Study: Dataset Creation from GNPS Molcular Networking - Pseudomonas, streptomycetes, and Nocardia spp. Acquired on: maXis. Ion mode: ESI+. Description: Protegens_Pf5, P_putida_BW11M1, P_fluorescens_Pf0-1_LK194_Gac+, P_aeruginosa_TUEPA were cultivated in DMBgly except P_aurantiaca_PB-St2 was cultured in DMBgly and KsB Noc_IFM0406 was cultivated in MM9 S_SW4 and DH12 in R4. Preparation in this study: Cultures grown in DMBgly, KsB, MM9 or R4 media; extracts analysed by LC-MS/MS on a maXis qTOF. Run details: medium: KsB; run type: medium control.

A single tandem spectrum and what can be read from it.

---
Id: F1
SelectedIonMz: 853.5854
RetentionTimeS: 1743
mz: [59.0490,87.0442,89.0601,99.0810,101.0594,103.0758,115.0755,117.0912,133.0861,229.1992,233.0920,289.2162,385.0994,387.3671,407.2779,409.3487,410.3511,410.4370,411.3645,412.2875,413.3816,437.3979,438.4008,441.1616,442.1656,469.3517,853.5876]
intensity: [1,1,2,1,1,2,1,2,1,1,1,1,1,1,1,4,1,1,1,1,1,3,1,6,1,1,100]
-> By mass alone: 133.0861 C6H13O3+, 117.0912 C6H13O2+, 115.0755 C6H11O2+, 103.0758 C5H11O2+, 99.0810 C6H11O+, 89.0601 C4H9O2+, 87.0442 C4H7O2+, 59.0490 C3H7O+. Commonly read as 133.0861 (polyethylene glycol unit), 89.0601 (polyethylene glycol unit), though other structures fit.
